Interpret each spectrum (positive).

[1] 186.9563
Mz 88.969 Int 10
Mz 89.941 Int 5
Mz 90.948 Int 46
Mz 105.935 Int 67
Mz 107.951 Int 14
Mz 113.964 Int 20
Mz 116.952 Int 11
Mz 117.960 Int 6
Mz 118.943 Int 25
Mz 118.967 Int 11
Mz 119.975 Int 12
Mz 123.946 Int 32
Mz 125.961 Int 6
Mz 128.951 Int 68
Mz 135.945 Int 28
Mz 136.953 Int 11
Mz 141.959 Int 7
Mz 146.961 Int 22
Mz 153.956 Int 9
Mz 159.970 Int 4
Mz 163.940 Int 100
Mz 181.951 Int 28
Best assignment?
Reads as inorganic or metal-containing ion. RT 2.2 min.

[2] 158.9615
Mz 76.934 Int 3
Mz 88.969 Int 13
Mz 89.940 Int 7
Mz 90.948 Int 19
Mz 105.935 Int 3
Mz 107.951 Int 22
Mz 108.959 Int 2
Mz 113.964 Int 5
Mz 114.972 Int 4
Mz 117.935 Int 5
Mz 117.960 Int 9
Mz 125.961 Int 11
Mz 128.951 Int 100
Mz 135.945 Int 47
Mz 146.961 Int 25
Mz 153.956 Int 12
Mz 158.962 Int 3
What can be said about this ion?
Reads as inorganic or metal-containing ion. RT 3.7 min.

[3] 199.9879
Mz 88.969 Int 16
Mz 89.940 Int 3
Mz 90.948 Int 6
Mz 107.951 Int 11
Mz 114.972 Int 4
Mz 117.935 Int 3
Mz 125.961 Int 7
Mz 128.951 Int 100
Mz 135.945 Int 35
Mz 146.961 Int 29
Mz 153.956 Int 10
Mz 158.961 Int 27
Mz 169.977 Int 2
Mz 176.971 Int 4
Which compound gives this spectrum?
Reads as inorganic or metal-containing ion. RT 2.8 min.

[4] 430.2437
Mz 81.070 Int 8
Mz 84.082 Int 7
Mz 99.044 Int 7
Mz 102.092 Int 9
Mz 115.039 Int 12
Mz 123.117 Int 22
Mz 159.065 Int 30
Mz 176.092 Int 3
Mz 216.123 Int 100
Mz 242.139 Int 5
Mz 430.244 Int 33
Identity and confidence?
[M+H]+ of C21H35NO8, probably COC(=O)CCC(=O)OCCN1C(C)(C)CC(OC(=O)CCC(=O)OC)CC1(C)C. Likely class: Carboxylic acids and derivatives. RT 3.2 min.
Fragment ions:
- m/z 430.244 C21H36NO8+ precursor
- m/z 242.139 C12H20NO4+
- m/z 216.123 C10H18NO4+
- m/z 159.065 C7H11O4+ (piece *CCOC(=O)CCC(=O)OC)
- m/z 123.117 C9H15+
- m/z 115.039 C5H7O3+ (piece *C(=O)CCC(=O)OC)
- m/z 102.092 C5H12NO+
- m/z 99.044 C5H7O2+
- m/z 84.082 C5H10N+ tetrahydropyridinium (piperidine type)
- m/z 81.070 C6H9+
Possible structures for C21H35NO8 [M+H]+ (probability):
- 78% COC(=O)CCC(=O)OCCN1C(C)(C)CC(OC(=O)CCC(=O)OC)CC1(C)C
- 22% not listed

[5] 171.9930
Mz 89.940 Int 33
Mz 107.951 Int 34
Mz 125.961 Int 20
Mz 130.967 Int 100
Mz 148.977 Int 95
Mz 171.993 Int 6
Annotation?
Reads as inorganic or metal-containing ion. RT 4.0 min.

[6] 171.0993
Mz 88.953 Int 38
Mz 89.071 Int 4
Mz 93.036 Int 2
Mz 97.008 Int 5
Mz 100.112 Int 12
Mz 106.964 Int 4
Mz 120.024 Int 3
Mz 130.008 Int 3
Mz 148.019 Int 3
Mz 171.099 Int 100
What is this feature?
No confident formula. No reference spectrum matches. RT 2.8 min.

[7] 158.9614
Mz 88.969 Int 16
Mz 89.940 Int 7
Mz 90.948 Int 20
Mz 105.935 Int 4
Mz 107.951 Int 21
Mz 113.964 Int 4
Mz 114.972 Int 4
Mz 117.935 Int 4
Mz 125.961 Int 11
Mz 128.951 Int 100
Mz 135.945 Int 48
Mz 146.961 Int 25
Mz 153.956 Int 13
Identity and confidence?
Reads as inorganic or metal-containing ion. RT 2.3 min.

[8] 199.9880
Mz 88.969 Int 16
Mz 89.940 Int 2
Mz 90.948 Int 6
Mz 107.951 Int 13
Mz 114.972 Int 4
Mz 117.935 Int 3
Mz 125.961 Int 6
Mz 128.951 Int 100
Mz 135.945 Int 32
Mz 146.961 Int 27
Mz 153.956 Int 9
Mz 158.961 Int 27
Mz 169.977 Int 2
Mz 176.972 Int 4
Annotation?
Reads as inorganic or metal-containing ion. RT 3.5 min.

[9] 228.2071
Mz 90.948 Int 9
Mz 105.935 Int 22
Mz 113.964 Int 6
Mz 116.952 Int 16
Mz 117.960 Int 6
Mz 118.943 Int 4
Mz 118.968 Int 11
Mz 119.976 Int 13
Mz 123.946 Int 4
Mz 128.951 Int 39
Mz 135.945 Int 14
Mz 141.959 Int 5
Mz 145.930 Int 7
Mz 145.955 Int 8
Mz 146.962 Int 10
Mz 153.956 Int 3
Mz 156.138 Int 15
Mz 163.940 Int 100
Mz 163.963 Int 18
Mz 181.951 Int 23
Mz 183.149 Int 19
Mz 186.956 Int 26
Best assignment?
Reads as inorganic or metal-containing ion. RT 4.0 min.

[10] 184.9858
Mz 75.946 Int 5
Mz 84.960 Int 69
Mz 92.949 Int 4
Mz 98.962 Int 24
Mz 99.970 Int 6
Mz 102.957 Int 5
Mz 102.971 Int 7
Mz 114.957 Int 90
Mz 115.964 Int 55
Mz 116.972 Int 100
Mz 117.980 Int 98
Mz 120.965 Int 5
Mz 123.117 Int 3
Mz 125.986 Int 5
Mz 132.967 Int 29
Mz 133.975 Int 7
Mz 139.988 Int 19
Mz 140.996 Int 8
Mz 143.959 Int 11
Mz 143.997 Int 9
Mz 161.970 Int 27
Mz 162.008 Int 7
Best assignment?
Reads as inorganic or metal-containing ion. RT 4.6 min.

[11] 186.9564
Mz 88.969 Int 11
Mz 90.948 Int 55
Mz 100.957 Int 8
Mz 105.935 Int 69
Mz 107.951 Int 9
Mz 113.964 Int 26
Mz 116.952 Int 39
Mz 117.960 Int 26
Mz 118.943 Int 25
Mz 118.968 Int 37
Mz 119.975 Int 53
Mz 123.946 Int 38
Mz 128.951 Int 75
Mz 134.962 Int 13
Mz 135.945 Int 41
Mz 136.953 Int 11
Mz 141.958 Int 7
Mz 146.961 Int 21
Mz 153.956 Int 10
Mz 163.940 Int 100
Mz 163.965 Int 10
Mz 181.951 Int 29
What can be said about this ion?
Reads as inorganic or metal-containing ion. RT 3.4 min.

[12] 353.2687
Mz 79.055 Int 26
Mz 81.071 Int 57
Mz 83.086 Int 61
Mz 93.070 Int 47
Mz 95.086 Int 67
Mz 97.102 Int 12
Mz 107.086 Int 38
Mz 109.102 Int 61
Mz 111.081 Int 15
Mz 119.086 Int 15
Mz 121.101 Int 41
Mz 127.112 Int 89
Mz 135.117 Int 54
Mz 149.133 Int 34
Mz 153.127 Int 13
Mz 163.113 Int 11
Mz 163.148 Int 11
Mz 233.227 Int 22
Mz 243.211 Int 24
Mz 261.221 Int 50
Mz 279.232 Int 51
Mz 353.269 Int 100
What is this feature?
Tentatively the lipid MG 18:2;O (C21H38O5, [M+H-H2O]+). RT 4.7 min.
Fragment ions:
- m/z 353.269 C21H37O4+ precursor
- m/z 279.232 C18H31O2+ loss of C3H6O2
- m/z 261.221 C18H29O+ loss of C3H8O3
- m/z 243.211 C18H27+
- m/z 233.227 C17H29+
- m/z 163.148 C12H19+
- m/z 163.113 C11H15O+
- m/z 153.127 C10H17O+
- m/z 149.133 C11H17+
- m/z 135.117 C10H15+
- m/z 127.112 C8H15O+
- m/z 121.101 C9H13+
- m/z 119.086 C9H11+
- m/z 111.081 C7H11O+
- m/z 109.102 C8H13+
- m/z 107.086 C8H11+
- m/z 97.102 C7H13+
- m/z 95.086 C7H11+
- m/z 93.070 C7H9+
- m/z 83.086 C6H11+
- m/z 81.071 C6H9+
- m/z 79.055 C6H7+

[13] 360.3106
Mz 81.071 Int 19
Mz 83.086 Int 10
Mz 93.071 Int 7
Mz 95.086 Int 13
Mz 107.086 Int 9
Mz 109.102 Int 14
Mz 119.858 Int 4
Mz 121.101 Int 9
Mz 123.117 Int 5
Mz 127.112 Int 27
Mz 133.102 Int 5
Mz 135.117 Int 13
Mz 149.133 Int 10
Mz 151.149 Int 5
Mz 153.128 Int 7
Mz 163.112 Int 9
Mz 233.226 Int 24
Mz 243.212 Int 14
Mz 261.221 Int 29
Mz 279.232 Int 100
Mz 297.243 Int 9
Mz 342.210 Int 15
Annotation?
Tentative composition C20H42NO4+. RT 5.0 min.
Fragment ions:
- m/z 297.243 C18H33O3+ loss of C2H9NO
- m/z 279.232 C18H31O2+ loss of C2H11NO2
- m/z 261.221 C18H29O+ loss of C2H13NO3
- m/z 243.212 C18H27+
- m/z 233.226 C17H29+
- m/z 163.112 C11H15O+
- m/z 153.128 C10H17O+
- m/z 151.149 C11H19+
- m/z 149.133 C11H17+
- m/z 135.117 C10H15+
- m/z 133.102 C10H13+
- m/z 127.112 C8H15O+
- m/z 123.117 C9H15+
- m/z 121.101 C9H13+
- m/z 109.102 C8H13+
- m/z 107.086 C8H11+
- m/z 95.086 C7H11+
- m/z 93.071 C7H9+
- m/z 83.086 C6H11+
- m/z 81.071 C6H9+

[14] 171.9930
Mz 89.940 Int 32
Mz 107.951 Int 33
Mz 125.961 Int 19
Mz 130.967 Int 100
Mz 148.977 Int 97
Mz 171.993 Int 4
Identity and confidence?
Reads as inorganic or metal-containing ion. RT 2.4 min.

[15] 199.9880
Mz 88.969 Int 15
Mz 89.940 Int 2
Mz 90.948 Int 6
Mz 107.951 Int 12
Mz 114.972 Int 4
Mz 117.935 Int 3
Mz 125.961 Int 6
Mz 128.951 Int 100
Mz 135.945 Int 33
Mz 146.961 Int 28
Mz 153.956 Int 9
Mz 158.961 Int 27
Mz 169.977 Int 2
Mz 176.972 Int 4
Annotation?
Reads as inorganic or metal-containing ion. RT 3.1 min.

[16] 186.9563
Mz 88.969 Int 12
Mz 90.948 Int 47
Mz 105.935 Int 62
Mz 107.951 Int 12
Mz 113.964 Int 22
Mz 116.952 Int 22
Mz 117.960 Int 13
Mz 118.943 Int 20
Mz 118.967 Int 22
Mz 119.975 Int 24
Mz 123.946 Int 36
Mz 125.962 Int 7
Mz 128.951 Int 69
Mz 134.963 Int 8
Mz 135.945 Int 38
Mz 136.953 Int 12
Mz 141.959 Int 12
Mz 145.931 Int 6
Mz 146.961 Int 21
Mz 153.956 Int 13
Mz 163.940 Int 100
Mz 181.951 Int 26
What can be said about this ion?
Reads as inorganic or metal-containing ion. RT 2.9 min.

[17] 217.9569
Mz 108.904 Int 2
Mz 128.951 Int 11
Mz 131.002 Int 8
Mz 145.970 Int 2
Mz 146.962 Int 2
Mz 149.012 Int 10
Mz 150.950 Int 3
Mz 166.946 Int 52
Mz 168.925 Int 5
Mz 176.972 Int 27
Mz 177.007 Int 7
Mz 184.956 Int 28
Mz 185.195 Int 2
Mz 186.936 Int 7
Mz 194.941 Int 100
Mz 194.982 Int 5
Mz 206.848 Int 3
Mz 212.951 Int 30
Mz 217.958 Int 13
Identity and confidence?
Reads as inorganic or metal-containing ion. RT 2.5 min.

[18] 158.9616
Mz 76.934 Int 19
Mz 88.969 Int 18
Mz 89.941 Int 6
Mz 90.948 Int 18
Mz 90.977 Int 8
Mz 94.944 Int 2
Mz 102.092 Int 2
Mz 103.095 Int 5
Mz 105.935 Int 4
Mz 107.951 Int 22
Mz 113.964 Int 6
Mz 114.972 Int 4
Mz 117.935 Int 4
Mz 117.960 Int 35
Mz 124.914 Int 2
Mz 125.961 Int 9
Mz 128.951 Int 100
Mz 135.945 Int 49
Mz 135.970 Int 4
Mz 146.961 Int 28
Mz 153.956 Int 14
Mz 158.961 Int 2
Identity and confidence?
Reads as inorganic or metal-containing ion. RT 4.9 min.

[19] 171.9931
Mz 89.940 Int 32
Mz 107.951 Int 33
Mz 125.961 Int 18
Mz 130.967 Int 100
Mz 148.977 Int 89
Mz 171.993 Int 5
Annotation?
Reads as inorganic or metal-containing ion. RT 3.2 min.

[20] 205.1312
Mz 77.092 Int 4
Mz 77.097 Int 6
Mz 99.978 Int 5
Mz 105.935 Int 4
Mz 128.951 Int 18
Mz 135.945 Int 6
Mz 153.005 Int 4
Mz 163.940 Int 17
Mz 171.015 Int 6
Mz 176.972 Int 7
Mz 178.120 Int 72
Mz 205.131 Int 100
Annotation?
Tentative composition C10H18N2NaO+. RT 4.0 min.
Fragment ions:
- m/z 205.131 C10H18N2NaO+ precursor
- m/z 178.120 C9H17NNaO+ loss of HCN

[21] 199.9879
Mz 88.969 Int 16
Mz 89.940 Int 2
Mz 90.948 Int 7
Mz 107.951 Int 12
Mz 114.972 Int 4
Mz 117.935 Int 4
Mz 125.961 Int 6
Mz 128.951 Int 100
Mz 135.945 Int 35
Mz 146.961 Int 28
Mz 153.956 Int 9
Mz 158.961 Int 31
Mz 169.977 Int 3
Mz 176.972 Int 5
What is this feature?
Reads as inorganic or metal-containing ion. RT 4.1 min.

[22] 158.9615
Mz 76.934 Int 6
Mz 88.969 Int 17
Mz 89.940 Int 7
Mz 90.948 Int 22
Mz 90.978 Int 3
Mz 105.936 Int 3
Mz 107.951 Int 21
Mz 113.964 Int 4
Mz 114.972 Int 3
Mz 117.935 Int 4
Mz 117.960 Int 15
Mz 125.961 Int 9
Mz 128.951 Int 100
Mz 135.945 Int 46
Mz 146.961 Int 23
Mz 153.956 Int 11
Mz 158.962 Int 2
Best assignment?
Reads as inorganic or metal-containing ion. RT 4.2 min.

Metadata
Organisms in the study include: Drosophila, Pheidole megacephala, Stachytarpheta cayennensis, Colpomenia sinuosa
Acquired on: Q Exactive
Sample metadata: latitude and longitude as deposited: 21.59 N, 157.96 W; extract: methanol-water (7:3); method: C18 reverse phase, positive mode, Q Exactive
Study: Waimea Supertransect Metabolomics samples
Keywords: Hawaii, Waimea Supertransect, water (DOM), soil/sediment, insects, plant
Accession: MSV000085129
